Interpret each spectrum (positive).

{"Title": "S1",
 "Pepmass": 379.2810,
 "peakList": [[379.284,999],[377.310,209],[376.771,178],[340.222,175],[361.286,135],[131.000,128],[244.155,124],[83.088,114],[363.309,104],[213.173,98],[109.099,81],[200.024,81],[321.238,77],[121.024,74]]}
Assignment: Ion formula C21H40NaO4+; adduct and structure open. Another ion of the same compound would help confirm this. Some main peaks are unassigned, so the spectrum may be mixed. Retention time: 9.7 min.

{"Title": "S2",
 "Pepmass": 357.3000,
 "peakList": [[265.252,999,"C18H33O+ loss of C3H8O3"],[339.290,810,"C21H39O3+ loss of H2O"],[135.117,309,"C10H15+"],[247.245,282],[355.273,198],[248.245,184],[153.127,159,"C10H17O+"],[109.106,149],[125.133,149],[357.298,149,"precursor"],[121.102,147,"C9H13+"],[149.137,140],[266.257,135],[263.242,122]]}
Assignment: Ion formula C21H41O4+; adduct and structure open. A better scan would help confirm this. Retention time: 9.7 min.

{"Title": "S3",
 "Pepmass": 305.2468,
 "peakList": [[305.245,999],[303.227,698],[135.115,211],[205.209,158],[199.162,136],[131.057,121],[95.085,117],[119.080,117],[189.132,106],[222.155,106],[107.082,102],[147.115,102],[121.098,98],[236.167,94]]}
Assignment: By mass alone: 95.085 C7H11+. Retention time: 9.8 min.

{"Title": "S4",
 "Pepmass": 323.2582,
 "peakList": [[277.216,999,"C18H29O2+ loss of C2H6O"],[321.241,493],[321.291,120],[149.130,113],[263.229,104],[81.069,101],[161.136,94],[121.104,92],[179.146,90],[287.691,87],[225.194,83],[91.053,78],[259.205,78,"C18H27O+ loss of C2H8O2"],[135.116,74,"C10H15+ loss of C10H20O3"]]}
Assignment: C20H35O3+; most likely C20H34O3 as [M+H]+. No structure assigned. Retention time: 9.7 min.

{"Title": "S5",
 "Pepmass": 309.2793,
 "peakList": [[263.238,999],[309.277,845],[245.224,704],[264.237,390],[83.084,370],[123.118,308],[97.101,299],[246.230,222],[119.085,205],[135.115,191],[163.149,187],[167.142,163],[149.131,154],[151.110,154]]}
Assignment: Ion formula C20H37O2+; adduct and structure open. A better scan would help confirm this. Retention time: 9.8 min.

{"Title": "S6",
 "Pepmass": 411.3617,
 "peakList": [[411.360,999,"precursor"],[203.178,209],[189.164,129,"C14H21+"],[191.180,127,"C14H23+"],[109.101,124,"C8H13+"],[217.196,122,"C16H25+ loss of C13H22O"],[95.085,105,"C7H11+"],[393.350,93,"C29H45+ loss of H2O"],[175.148,87,"C13H19+"],[233.190,83,"C16H25O+ loss of C13H22"],[177.165,82],[163.149,78],[135.117,71,"C10H15+"],[133.100,69]]}
Assignment: C29H47O+; most likely C29H46O as [M+H]+. No structure assigned. Retention time: 9.7 min.
Possible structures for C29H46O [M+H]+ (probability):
CC1(C)CCC2CCC3(C)C(=CCC4C5(C)CCC(=O)C(C)(C)C5CCC43C)C2C1 0.29
CC1CCC2(C)CCC3(C)C(=CCC4C5(C)CCC(=O)C(C)C5CCC43C)C2C1C 0.03
something else 0.68

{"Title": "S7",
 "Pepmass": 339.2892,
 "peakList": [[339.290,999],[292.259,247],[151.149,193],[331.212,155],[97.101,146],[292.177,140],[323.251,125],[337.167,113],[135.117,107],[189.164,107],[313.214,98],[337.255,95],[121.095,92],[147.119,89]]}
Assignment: Ion formula probably C21H39O3+. Retention time: 9.7 min.

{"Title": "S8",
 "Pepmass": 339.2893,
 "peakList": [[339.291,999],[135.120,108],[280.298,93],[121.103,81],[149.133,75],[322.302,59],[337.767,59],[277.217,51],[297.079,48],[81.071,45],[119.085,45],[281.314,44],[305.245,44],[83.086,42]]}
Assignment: Ion formula probably C21H39O3+. Retention time: 9.7 min.

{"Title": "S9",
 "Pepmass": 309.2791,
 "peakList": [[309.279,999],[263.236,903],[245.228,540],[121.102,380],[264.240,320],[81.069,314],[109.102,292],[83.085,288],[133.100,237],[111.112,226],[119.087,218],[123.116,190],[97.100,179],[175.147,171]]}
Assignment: Ion formula C20H37O2+; adduct and structure open. A better scan would help confirm this. Retention time: 9.8 min.

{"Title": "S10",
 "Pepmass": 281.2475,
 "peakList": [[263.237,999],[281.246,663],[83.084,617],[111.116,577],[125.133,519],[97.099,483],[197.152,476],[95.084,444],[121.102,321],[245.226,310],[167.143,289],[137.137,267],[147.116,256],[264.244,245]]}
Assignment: Ion formula C18H33O2+; adduct and structure open. Retention time: 9.8 min.

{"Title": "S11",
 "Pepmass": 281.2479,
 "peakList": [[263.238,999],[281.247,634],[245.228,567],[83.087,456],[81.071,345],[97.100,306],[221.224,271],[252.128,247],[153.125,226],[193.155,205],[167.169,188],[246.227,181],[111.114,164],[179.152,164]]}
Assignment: Ion formula C18H33O2+; adduct and structure open. Retention time: 9.8 min.

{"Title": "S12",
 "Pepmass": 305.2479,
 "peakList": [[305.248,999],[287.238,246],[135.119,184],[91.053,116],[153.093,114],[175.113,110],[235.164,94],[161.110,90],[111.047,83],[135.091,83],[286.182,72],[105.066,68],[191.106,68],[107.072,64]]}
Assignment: Ion formula C20H33O2+; adduct and structure open. Retention time: 9.7 min.

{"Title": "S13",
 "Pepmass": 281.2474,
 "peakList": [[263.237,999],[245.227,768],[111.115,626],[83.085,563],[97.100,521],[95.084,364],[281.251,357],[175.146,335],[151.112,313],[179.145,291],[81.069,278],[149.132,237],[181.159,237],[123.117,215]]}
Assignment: A weak lead: FA 18:2, C18H32O2, [M+H]+. Retention time: 9.8 min.

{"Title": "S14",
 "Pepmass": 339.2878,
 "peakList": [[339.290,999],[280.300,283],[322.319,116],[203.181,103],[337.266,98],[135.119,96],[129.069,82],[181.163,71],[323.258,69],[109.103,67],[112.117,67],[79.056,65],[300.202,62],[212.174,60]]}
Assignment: Ion formula probably C21H39O3+. A better scan would help confirm this. Retention time: 9.6 min.

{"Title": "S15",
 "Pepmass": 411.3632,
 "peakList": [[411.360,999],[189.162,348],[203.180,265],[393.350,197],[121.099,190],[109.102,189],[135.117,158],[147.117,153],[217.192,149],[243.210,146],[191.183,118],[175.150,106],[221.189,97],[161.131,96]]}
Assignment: Ion formula probably C29H47O+. Retention time: 9.7 min.

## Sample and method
Species: Mus musculus
MS platform: maXis
Preparation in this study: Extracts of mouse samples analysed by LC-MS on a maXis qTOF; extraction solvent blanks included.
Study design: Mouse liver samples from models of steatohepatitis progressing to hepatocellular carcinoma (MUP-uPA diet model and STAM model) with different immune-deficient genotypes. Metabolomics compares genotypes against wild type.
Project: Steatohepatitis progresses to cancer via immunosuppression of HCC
